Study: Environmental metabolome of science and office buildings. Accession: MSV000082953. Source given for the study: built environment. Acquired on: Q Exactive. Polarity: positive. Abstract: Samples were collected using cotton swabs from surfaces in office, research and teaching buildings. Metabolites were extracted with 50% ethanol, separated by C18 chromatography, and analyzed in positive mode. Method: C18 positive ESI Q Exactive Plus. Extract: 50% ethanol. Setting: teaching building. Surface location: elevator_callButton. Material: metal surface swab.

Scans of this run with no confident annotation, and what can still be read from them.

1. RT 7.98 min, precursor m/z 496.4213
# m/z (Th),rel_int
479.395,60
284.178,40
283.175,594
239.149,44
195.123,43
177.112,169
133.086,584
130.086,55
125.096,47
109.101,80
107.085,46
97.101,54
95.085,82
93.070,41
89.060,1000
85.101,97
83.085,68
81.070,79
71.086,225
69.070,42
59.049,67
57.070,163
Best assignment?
[M+NH4]+ of C26H54O7; a weak lead is 3,6,9,12,15,18-Hexaoxadotriacontan-1-ol, CCCCCCCCCCCCCCOCCOCCOCCOCCOCCOCCO or something close to it. Likely class: Organooxygen compounds.
Peak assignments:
- 57.070 C4H9+
- 59.049 C3H7O+
- 69.070 C5H9+
- 71.086 C5H11+
- 81.070 C6H9+
- 83.085 C6H11+
- 85.101 C6H13+
- 93.070 C7H9+
- 95.085 C7H11+
- 97.101 C7H13+
- 107.085 C8H11+
- 109.101 C8H13+
- 125.096 C8H13O+
- 195.123 C8H19O5+
- 239.149 C10H23O6+
- 283.175 C12H27O7+
- 479.395 C26H55O7+ (loss of NH3)
Ranked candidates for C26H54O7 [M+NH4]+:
- 3,6,9,12,15,18-Hexaoxadotriacontan-1-ol, CCCCCCCCCCCCCCOCCOCCOCCOCCOCCOCCO (55%)
- none of these (45%)

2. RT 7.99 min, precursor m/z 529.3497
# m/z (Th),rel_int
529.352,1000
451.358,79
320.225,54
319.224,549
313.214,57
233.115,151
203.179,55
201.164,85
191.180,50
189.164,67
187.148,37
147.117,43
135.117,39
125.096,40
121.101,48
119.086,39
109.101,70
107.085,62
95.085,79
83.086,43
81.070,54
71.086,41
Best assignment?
Ion C30H50NaO6+, likely [M+Na]+ of C30H50O6; structure open.
Peak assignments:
- 71.086 C5H11+
- 81.070 C6H9+
- 83.086 C6H11+
- 95.085 C7H11+
- 107.085 C8H11+
- 109.101 C8H13+
- 119.086 C9H11+
- 121.101 C9H13+
- 125.096 C8H13O+
- 135.117 C10H15+
- 147.117 C11H15+
- 187.148 C14H19+
- 189.164 C14H21+
- 191.180 C14H23+
- 201.164 C15H21+
- 203.179 C15H23+
- 233.115 C12H18NaO3+
- 313.214 C19H30NaO2+
- 319.224 C18H32NaO3+
- 529.352 precursor

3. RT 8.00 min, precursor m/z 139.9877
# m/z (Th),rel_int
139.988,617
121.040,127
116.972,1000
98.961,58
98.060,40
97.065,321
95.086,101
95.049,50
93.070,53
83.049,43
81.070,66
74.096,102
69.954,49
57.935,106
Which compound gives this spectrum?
Reads as inorganic or metal-containing ion. A better scan would help confirm this.

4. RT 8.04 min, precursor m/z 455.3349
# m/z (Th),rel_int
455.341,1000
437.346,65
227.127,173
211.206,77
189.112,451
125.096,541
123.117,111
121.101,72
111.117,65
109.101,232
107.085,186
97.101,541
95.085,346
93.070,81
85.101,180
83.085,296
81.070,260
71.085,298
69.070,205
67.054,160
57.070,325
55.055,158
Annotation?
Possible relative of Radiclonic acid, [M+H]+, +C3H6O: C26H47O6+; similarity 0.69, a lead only. Ranked ion formulas (unconfirmed): C26H47O6+, score 0.45. Low-mass fragments fit 125.096 C8H13O+, 123.117 C9H15+, 121.101 C9H13+, 111.117 C8H15+, 109.101 C8H13+, 107.085 C8H11+, 97.101 C7H13+, 95.085 C7H11+, 93.070 C7H9+, 85.101 C6H13+, 83.085 C6H11+, 81.070 C6H9+, 71.085 C5H11+, 69.070 C5H9+, 67.054 C5H7+, 57.070 C4H9+, 55.055 C4H7+.

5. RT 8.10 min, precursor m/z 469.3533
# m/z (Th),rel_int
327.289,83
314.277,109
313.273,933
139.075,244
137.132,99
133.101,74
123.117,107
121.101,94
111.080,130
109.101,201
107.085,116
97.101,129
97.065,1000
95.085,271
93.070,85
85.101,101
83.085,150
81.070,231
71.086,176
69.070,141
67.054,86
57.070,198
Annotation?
Best ion formula, uncertain: C27H49O6+. A better scan would help confirm this.
Peak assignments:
- 57.070 C4H9+
- 67.054 C5H7+
- 69.070 C5H9+
- 71.086 C5H11+
- 81.070 C6H9+
- 83.085 C6H11+
- 85.101 C6H13+
- 93.070 C7H9+
- 95.085 C7H11+
- 97.065 C6H9O+
- 97.101 C7H13+
- 107.085 C8H11+
- 109.101 C8H13+
- 111.080 C7H11O+
- 121.101 C9H13+
- 123.117 C9H15+
- 133.101 C10H13+
- 137.132 C10H17+
- 139.075 C8H11O2+
- 313.273 C19H37O3+ (loss of C8H12O3)
- 327.289 C20H39O3+ (loss of C7H10O3)

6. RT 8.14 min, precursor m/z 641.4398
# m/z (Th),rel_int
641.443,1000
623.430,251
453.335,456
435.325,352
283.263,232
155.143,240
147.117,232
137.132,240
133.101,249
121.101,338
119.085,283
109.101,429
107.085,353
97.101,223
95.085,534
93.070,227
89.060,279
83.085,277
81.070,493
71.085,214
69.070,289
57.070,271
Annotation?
Best ion formula, uncertain: C39H61O7+.
Peak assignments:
- 57.070 C4H9+
- 69.070 C5H9+
- 71.085 C5H11+
- 81.070 C6H9+
- 83.085 C6H11+
- 93.070 C7H9+
- 95.085 C7H11+
- 97.101 C7H13+
- 107.085 C8H11+
- 109.101 C8H13+
- 119.085 C9H11+
- 121.101 C9H13+
- 133.101 C10H13+
- 137.132 C10H17+
- 147.117 C11H15+
- 155.143 C10H19O+
- 283.263 C18H35O2+
- 435.325 C30H43O2+
- 453.335 C30H45O3+ (loss of C9H16O4)
- 623.430 C39H59O6+ (loss of H2O)
- 641.443 precursor

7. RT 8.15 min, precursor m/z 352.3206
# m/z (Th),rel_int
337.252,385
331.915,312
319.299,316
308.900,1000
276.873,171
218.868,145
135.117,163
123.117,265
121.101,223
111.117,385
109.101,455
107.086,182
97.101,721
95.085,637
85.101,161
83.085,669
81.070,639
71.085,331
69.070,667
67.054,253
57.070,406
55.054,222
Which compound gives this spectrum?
Best ion formula, uncertain: C22H42NO2+.
Peak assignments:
- 55.054 C4H7+
- 57.070 C4H9+
- 67.054 C5H7+
- 69.070 C5H9+
- 71.085 C5H11+
- 81.070 C6H9+
- 83.085 C6H11+
- 85.101 C6H13+
- 95.085 C7H11+
- 97.101 C7H13+
- 107.086 C8H11+
- 109.101 C8H13+
- 111.117 C8H15+
- 121.101 C9H13+
- 123.117 C9H15+
- 135.117 C10H15+

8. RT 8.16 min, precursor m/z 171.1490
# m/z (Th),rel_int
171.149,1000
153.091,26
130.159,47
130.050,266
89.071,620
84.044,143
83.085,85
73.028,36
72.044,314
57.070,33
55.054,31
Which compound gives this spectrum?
[M+H]+ of C9H18N2O; a weak lead is 3-Cyclohexyl-1,1-dimethylurea, CN(C)C(=O)NC1CCCCC1 or something close to it.
Peak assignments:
- 55.054 C4H7+ (loss of C5H12N2O)
- 57.070 C4H9+ (loss of C5H10N2O)
- 72.044 C3H6NO+ (loss of C6H13N)
- 83.085 C6H11+ (loss of C3H8N2O)
- 84.044 C4H6NO+ (loss of C5H13N)
- 89.071 C3H9N2O+ (loss of C6H10)
- 171.149 precursor
Ranked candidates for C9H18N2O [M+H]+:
- 3-Cyclohexyl-1,1-dimethylurea, CN(C)C(=O)NC1CCCCC1 (26%)
- none of these (74%)

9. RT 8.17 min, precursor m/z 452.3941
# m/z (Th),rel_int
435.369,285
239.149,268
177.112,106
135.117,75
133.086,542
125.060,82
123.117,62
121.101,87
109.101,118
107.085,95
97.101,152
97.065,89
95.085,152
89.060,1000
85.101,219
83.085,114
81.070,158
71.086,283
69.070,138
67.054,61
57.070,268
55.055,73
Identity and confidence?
[M+NH4]+ of C24H50O6; a weak lead is CCCCCCCCCCCCCCOCCOCCOCCOCCOCCO or something close to it. Likely class: Organooxygen compounds.
Peak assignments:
- 55.055 C4H7+
- 57.070 C4H9+
- 67.054 C5H7+
- 69.070 C5H9+
- 71.086 C5H11+
- 81.070 C6H9+
- 83.085 C6H11+
- 85.101 C6H13+
- 95.085 C7H11+
- 97.065 C6H9O+
- 97.101 C7H13+
- 107.085 C8H11+
- 109.101 C8H13+
- 121.101 C9H13+
- 123.117 C9H15+
- 125.060 C7H9O2+
- 135.117 C10H15+
- 239.149 C10H23O6+
Ranked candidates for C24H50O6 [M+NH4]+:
- CCCCCCCCCCCCCCOCCOCCOCCOCCOCCO (51%)
- none of these (49%)

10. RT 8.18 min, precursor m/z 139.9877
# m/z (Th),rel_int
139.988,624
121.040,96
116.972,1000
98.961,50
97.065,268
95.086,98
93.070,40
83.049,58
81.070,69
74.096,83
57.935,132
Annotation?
Reads as inorganic or metal-containing ion. A better scan would help confirm this.

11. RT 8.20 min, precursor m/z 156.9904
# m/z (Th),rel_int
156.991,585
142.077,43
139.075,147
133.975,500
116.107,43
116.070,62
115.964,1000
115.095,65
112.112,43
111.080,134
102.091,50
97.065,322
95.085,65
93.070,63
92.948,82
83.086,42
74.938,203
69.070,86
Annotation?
Reads as inorganic or metal-containing ion. A better scan would help confirm this.

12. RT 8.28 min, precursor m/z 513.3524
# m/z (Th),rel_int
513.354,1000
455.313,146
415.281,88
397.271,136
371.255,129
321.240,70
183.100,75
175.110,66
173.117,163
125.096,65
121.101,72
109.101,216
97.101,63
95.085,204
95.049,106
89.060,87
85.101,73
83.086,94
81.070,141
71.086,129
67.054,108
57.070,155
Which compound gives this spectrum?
Low-mass fragments fit 173.117 C9H17O3+, 125.096 C8H13O+, 121.101 C9H13+, 109.101 C8H13+, 97.101 C7H13+, 95.085 C7H11+, 95.049 C6H7O+, 89.060 C4H9O2+, 85.101 C6H13+, 83.086 C6H11+, 81.070 C6H9+, 71.086 C5H11+, 67.054 C5H7+, 57.070 C4H9+. Possible markers: 89.060 (polyethylene glycol unit).

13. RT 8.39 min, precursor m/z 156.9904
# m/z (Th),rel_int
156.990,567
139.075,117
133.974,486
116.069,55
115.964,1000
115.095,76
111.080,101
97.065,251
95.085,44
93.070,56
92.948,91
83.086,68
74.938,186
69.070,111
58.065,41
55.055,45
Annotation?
Unassigned.

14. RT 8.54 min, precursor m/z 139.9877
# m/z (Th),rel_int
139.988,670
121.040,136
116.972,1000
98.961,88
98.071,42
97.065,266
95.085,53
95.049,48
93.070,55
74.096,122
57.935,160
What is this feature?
Reads as inorganic or metal-containing ion. A better scan would help confirm this.

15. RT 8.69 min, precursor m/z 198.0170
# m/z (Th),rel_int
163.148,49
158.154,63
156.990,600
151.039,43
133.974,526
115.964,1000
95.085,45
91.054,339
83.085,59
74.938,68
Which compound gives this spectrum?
Unassigned.

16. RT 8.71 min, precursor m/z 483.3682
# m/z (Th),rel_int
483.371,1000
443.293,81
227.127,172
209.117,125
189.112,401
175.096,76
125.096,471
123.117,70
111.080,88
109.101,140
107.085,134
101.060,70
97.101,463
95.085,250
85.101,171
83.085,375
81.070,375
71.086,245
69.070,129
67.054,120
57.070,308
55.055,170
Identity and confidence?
Ranked ion formulas (unconfirmed): C28H51O6+, score 0.82. If right, neutral C28H50O6, [M+H]+. Assuming C28H51O6+: fragment formulas: 227.127 C12H19O4+, 209.117 C12H17O3+, 189.112 C9H17O4+, 175.096 C8H15O4+, 125.096 C8H13O+, 123.117 C9H15+, 111.080 C7H11O+, 109.101 C8H13+, 107.085 C8H11+, 101.060 C5H9O2+, 97.101 C7H13+, 95.085 C7H11+, 85.101 C6H13+, 83.085 C6H11+, 81.070 C6H9+, 71.086 C5H11+, 69.070 C5H9+, 67.054 C5H7+, 57.070 C4H9+, 55.055 C4H7+.

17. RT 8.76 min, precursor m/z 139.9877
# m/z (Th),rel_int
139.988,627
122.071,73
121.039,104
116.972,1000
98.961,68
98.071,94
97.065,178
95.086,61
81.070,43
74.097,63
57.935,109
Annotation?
Reads as inorganic or metal-containing ion. A better scan would help confirm this.

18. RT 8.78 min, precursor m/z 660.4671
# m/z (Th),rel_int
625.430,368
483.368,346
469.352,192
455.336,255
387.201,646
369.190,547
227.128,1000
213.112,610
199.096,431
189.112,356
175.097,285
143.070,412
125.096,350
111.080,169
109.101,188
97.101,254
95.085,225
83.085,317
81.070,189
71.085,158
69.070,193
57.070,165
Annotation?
Best ion formula, uncertain: C35H66NO10+.
Peak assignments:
- 57.070 C4H9+
- 69.070 C5H9+
- 71.085 C5H11+
- 81.070 C6H9+
- 83.085 C6H11+
- 95.085 C7H11+
- 97.101 C7H13+
- 109.101 C8H13+
- 111.080 C7H11O+
- 125.096 C8H13O+
- 143.070 C7H11O3+
- 175.097 C8H15O4+
- 189.112 C9H17O4+
- 199.096 C10H15O4+
- 213.112 C11H17O4+
- 227.128 C12H19O4+
- 387.201 C19H31O8+
- 455.336 C26H47O6+
- 469.352 C27H49O6+ (loss of C8H17NO4)
- 483.368 C28H51O6+ (loss of C7H15NO4)
- 625.430 C35H61O9+ (loss of H2O + NH3)

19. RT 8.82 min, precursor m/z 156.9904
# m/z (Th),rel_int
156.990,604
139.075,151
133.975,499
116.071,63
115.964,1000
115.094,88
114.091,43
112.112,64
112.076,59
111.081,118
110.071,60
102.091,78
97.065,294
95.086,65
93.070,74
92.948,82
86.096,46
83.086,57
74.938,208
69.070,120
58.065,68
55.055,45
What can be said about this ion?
Reads as inorganic or metal-containing ion. A better scan would help confirm this.

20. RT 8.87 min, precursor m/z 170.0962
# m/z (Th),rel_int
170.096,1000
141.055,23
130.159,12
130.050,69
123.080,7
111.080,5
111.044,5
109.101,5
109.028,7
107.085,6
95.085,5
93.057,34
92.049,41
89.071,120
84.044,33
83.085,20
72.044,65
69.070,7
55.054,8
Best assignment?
Composition C12H12N+; not identified further. May be an in-source fragment.

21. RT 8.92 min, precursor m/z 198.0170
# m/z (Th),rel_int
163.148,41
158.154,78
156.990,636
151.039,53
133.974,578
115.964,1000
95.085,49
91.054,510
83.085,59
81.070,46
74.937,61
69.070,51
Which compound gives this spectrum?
Not annotated.

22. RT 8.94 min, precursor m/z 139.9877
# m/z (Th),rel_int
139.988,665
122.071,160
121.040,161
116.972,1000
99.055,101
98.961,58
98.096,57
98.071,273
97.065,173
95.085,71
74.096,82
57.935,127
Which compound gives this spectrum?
Reads as inorganic or metal-containing ion. A better scan would help confirm this.
